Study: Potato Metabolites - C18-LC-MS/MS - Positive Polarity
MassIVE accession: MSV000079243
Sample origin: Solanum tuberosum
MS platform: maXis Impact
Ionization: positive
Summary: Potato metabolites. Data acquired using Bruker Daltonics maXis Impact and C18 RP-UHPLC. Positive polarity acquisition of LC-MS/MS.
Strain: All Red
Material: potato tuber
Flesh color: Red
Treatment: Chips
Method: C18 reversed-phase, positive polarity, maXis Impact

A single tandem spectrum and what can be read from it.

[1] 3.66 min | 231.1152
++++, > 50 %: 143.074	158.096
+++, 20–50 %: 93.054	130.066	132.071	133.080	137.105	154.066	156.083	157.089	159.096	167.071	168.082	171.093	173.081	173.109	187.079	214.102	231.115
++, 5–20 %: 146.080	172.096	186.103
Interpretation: Precursor loses C2H4O2 to 171.093, C2H5NO2 to 156.083. Low-mass fragments fit 130.066 C9H8N+.
